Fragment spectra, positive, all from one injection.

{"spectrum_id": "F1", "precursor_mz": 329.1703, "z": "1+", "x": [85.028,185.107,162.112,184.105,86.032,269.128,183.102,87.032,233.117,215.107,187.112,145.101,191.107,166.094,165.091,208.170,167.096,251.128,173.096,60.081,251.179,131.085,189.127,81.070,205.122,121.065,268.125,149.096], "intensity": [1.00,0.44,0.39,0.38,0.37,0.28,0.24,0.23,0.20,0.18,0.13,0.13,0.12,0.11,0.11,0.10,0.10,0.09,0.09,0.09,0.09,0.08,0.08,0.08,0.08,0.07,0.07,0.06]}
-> Low-mass fragments fit 162.112 C7H16NO3+, 149.096 C10H13O+, 145.101 C11H13+, 131.085 C10H11+, 121.065 C8H9O+, 85.028 C4H5O2+, 81.070 C6H9+, 60.081 C3H10N+. Possible markers: 85.028 (the acylcarnitine marker). Formula candidates: C15H25N2O6+ (72% of fragment height). Observed at 239 s.

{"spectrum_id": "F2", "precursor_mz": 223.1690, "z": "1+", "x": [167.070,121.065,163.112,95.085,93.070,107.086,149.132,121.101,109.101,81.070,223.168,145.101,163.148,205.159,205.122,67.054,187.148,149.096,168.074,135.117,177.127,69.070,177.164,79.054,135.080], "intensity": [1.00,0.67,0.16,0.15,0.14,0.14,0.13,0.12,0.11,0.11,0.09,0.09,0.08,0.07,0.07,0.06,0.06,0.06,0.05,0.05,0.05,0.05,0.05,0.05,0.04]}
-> C14H23O2+; most likely C14H22O2 as [M+H]+. No structure assigned. Observed at 241 s.
Fragment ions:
223.168 C14H23O2+ (precursor)
205.159 C14H21O+ loss of H2O
187.148 C14H19+ loss of 2 H2O
177.164 C13H21+ loss of CH2O2
177.127 C12H17O+ loss of C2H6O
163.148 C12H19+ loss of C2H4O2
163.112 C11H15O+ loss of C3H8O
149.132 C11H17+ loss of C3H6O2
149.096 C10H13O+ loss of C4H10O
145.101 C11H13+ loss of C3H10O2
135.117 C10H15+ loss of C4H8O2
135.080 C9H11O+ loss of C5H12O
121.101 C9H13+ loss of C5H10O2
121.065 C8H9O+ loss of C6H14O
109.101 C8H13+ loss of C6H10O2
107.086 C8H11+ loss of C6H12O2
95.085 C7H11+ loss of C7H12O2
93.070 C7H9+ loss of C7H14O2
81.070 C6H9+ loss of C8H14O2
79.054 C6H7+ loss of C8H16O2
69.070 C5H9+ loss of C9H14O2
67.054 C5H7+ loss of C9H16O2

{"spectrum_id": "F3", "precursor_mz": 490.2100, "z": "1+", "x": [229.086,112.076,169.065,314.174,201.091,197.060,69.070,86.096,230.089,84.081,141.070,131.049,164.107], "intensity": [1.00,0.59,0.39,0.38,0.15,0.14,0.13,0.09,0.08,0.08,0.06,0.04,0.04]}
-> Low-mass fragments fit 141.070 C11H9+, 112.076 C6H10NO+, 86.096 C5H12N+, 84.081 C5H10N+, 69.070 C5H9+. Observed at 243 s.

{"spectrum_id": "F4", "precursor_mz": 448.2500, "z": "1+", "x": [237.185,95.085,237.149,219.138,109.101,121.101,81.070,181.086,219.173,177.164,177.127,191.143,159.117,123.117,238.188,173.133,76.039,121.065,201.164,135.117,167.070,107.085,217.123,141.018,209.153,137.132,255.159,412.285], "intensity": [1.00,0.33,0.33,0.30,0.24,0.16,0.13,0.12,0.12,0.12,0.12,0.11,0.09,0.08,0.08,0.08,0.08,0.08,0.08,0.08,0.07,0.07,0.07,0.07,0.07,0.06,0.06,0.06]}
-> Low-mass fragments fit 173.133 C13H17+, 159.117 C12H15+, 137.132 C10H17+, 135.117 C10H15+, 123.117 C9H15+, 121.101 C9H13+, 121.065 C8H9O+, 109.101 C8H13+, 107.085 C8H11+, 95.085 C7H11+, 81.070 C6H9+, 76.039 C2H6NO2+. Formula candidates: C25H38NO4S+ (92% of fragment height). Observed at 242 s.

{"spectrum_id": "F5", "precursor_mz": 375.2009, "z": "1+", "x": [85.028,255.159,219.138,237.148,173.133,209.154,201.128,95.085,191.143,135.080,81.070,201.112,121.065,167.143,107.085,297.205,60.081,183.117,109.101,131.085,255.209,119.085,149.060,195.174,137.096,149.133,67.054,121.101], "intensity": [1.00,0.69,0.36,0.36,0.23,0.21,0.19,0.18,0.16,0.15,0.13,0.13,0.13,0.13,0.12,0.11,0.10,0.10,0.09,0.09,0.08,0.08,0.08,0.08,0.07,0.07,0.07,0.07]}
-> C18H31O8+; most likely C18H30O8 as [M+H]+. No structure assigned. Observed at 245 s.
Fragment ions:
297.205 C17H29O4+ loss of CH2O4
255.159 C14H23O4+ loss of C4H8O4
237.148 C14H21O3+ loss of C4H10O5
209.154 C13H21O2+ loss of C5H10O6
201.128 C14H17O+ loss of C4H14O7
201.112 C10H17O4+ loss of C8H14O4
195.174 C13H23O+ loss of C5H8O7
191.143 C13H19O+ loss of C5H12O7
183.117 C14H15+ loss of C4H16O8
173.133 C13H17+
167.143 C11H19O+
149.133 C11H17+
149.060 C9H9O2+
137.096 C9H13O+
135.080 C9H11O+
131.085 C10H11+
121.101 C9H13+
121.065 C8H9O+
119.085 C9H11+
109.101 C8H13+
107.085 C8H11+
95.085 C7H11+
85.028 C4H5O2+
81.070 C6H9+
67.054 C5H7+

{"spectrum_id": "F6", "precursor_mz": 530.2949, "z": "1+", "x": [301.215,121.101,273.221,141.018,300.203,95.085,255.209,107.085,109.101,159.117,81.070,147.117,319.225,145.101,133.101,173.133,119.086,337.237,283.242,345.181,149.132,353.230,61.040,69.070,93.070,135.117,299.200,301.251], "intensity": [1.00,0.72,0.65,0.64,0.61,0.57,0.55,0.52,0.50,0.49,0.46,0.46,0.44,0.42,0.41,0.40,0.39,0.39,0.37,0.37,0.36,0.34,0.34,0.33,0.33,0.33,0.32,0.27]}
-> C26H44NO10+; most likely C26H40O10 as [M+NH4]+. No structure assigned. A better scan would help confirm this. Observed at 239 s.
Fragment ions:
337.237 C20H33O4+ loss of C6H11NO6
319.225 C20H31O3+
283.242 C21H31+
273.221 C19H29O+
173.133 C13H17+
159.117 C12H15+
149.132 C11H17+
147.117 C11H15+
145.101 C11H13+
141.018 C6H5O4+
135.117 C10H15+
133.101 C10H13+
121.101 C9H13+
119.086 C9H11+
109.101 C8H13+
107.085 C8H11+
95.085 C7H11+
93.070 C7H9+
81.070 C6H9+
69.070 C5H9+

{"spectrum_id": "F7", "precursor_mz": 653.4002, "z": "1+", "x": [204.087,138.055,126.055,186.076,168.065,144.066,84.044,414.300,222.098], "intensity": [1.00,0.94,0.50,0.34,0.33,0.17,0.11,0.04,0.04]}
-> [M+H]+ of C34H56N2O10; a weak lead is CC(=O)NC1C(OC2CCC3(C)C(C2)CC(O)C2C3CCC3(C)C(C(C)CCC(=O)NCC(=O)O)CCC23)OC(CO)C(O)C1O or something close to it. Observed at 243 s.
Structure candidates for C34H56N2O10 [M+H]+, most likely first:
CC(=O)NC1C(OC2CC3CC(O)CCC3(C)C3CCC4(C)C(C(C)CCC(=O)NCC(=O)O)CCC4C23)OC(CO)C(O)C1O, p=30%
CC(=O)NC1C(OC2CCC3(C)C(C2)CC(O)C2C3CCC3(C)C(C(C)CCC(=O)NCC(=O)O)CCC23)OC(CO)C(O)C1O, p=20%
not listed, p=50%
Fragment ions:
414.300 C26H40NO3+
222.098 C8H16NO6+
204.087 C8H14NO5+
186.076 C8H12NO4+
168.065 C8H10NO3+
144.066 C6H10NO3+
138.055 C7H8NO2+
126.055 C6H8NO2+
84.044 C4H6NO+

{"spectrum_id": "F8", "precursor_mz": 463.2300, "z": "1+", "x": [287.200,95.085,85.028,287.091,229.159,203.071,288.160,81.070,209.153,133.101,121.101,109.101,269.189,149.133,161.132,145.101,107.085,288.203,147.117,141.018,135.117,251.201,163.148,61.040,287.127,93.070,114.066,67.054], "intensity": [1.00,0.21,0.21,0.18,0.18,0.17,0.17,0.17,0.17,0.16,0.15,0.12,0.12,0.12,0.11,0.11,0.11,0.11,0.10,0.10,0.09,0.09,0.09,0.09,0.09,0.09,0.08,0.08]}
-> Low-mass fragments fit 163.148 C12H19+, 161.132 C12H17+, 149.133 C11H17+, 147.117 C11H15+, 145.101 C11H13+, 135.117 C10H15+, 133.101 C10H13+, 121.101 C9H13+, 114.066 C4H8N3O+, 109.101 C8H13+, 107.085 C8H11+, 95.085 C7H11+, 93.070 C7H9+, 85.028 C4H5O2+, 81.070 C6H9+, 67.054 C5H7+. Formula candidates: C21H31N6O6+ (100% of fragment height). Observed at 240 s.

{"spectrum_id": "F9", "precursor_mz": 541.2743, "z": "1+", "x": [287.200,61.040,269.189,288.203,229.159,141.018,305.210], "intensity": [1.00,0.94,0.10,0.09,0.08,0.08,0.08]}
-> Low-mass fragments fit 141.018 C6H5O4+. Formula candidates: C26H41N2O10+ (97% of fragment height). Observed at 239 s.

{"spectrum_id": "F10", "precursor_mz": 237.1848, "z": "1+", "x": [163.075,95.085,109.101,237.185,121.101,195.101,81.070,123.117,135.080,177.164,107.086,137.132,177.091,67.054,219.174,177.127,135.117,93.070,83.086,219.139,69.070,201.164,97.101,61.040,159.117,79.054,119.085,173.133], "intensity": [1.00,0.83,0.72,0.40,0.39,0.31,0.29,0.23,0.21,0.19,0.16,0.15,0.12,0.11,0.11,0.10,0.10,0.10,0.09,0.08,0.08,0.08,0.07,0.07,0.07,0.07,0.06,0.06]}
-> Composition C15H25O2+; not identified further. Observed at 244 s.
Structure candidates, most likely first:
farnesoic acid, CC(C)=CCCC(C)=CCCC(C)=CC(=O)O as [M+H]+, p=7%
CC(=CC(=O)O)CCC1C(C)(C)CCCC1(C)O as [M+H-H2O]+, p=3%
not listed, p=90%
Fragment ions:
237.185 C15H25O2+ (precursor)
219.174 C15H23O+ loss of H2O
201.164 C15H21+ loss of 2 H2O
177.164 C13H21+ loss of C2H4O2
177.127 C12H17O+ loss of C3H8O
173.133 C13H17+ loss of C2H8O2
159.117 C12H15+ loss of C3H10O2
137.132 C10H17+ loss of C5H8O2
135.117 C10H15+ loss of C5H10O2
135.080 C9H11O+ loss of C6H14O
123.117 C9H15+ loss of C6H10O2
121.101 C9H13+ loss of C6H12O2
119.085 C9H11+ loss of C6H14O2
109.101 C8H13+ loss of C7H12O2
107.086 C8H11+ loss of C7H14O2
97.101 C7H13+ loss of C8H12O2
95.085 C7H11+ loss of C8H14O2
93.070 C7H9+ loss of C8H16O2
83.086 C6H11+ loss of C9H14O2
81.070 C6H9+ loss of C9H16O2
79.054 C6H7+ loss of C9H18O2
69.070 C5H9+ loss of C10H16O2
67.054 C5H7+ loss of C10H18O2

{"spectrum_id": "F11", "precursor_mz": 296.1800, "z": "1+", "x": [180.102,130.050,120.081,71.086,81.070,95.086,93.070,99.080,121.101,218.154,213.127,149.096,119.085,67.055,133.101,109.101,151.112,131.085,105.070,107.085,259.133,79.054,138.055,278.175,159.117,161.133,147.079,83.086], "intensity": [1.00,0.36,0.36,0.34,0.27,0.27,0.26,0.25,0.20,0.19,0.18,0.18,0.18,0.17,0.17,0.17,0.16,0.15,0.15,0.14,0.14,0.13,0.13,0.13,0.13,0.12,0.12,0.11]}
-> Low-mass fragments fit 161.133 C12H17+, 159.117 C12H15+, 151.112 C10H15O+, 149.096 C10H13O+, 133.101 C10H13+, 131.085 C10H11+, 121.101 C9H13+, 120.081 C8H10N+, 119.085 C9H11+, 109.101 C8H13+, 107.085 C8H11+, 105.070 C8H9+, 99.080 C6H11O+, 95.086 C7H11+, 93.070 C7H9+, 83.086 C6H11+, 81.070 C6H9+, 79.054 C6H7+, 71.086 C5H11+, 67.055 C5H7+. Possible markers: 120.081 (phenylalanine immonium). Observed at 240 s.

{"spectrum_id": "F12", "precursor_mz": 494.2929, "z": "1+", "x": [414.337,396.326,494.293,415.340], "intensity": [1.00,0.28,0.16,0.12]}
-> C27H44NO5S+; most likely C27H43NO5S as [M+H]+. No structure assigned. Observed at 238 s.
Fragment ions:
494.293 C27H44NO5S+ (precursor)
414.337 C27H44NO2+ loss of SO3
396.326 C27H42NO+ loss of H2O4S

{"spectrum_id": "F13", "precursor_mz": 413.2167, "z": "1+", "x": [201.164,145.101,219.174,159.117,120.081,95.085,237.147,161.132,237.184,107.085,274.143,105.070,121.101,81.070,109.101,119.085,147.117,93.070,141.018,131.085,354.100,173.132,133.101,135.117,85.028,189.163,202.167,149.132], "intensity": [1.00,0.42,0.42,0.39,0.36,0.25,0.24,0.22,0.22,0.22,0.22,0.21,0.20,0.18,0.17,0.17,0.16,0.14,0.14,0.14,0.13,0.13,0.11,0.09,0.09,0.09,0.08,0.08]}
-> Losses from the precursor: C6H8O6 to 237.184. Low-mass fragments fit 173.132 C13H17+, 161.132 C12H17+, 159.117 C12H15+, 149.132 C11H17+, 147.117 C11H15+, 145.101 C11H13+, 135.117 C10H15+, 133.101 C10H13+, 131.085 C10H11+, 121.101 C9H13+, 120.081 C8H10N+, 119.085 C9H11+, 109.101 C8H13+, 107.085 C8H11+, 105.070 C8H9+, 95.085 C7H11+, 93.070 C7H9+, 85.028 C4H5O2+, 81.070 C6H9+. Possible markers: 120.081 (phenylalanine immonium). Formula candidates: C22H29N4O4+ (100% of fragment height). Observed at 237 s.

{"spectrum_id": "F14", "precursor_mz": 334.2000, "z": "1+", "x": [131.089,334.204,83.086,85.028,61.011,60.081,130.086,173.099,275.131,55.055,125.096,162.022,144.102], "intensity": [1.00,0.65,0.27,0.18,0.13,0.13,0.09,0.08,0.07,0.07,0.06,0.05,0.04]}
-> Low-mass fragments fit 130.086 C6H12NO2+, 125.096 C8H13O+, 85.028 C4H5O2+, 83.086 C6H11+, 60.081 C3H10N+, 55.055 C4H7+. Possible markers: 85.028 (the acylcarnitine marker). Observed at 244 s.

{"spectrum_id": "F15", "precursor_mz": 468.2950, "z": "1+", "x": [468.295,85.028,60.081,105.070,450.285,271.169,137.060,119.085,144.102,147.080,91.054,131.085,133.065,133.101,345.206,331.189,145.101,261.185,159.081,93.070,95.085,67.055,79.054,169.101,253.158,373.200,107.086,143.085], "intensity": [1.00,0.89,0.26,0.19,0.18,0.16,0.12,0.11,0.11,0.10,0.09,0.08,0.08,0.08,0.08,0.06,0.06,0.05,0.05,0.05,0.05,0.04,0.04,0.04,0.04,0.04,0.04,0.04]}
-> C25H42NO7+; most likely C25H41NO7 as [M+H]+. No structure assigned. Class: Fatty Acyls. Observed at 244 s.
Fragment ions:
468.295 C25H42NO7+ (precursor)
450.285 C25H40NO6+ loss of H2O
373.200 C22H29O5+ loss of C3H13NO2
261.185 C17H25O2+
253.158 C18H21O+
169.101 C13H13+
159.081 C11H11O+
147.080 C10H11O+
145.101 C11H13+
144.102 C7H14NO2+
143.085 C11H11+
137.060 C8H9O2+
133.101 C10H13+
133.065 C9H9O+
131.085 C10H11+
119.085 C9H11+
107.086 C8H11+
105.070 C8H9+
95.085 C7H11+
93.070 C7H9+
91.054 C7H7+
85.028 C4H5O2+
79.054 C6H7+
67.055 C5H7+
60.081 C3H10N+

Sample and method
Organism or sample type: Homo sapiens
MS platform: Q Exactive
Preparation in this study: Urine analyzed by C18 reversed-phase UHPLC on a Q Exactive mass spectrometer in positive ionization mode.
Sample metadata: material: urine; clinical group: healthy; method: C18 RP-UHPLC positive mode, Q Exactive
Study: SEED Grants - - Urine
Accession: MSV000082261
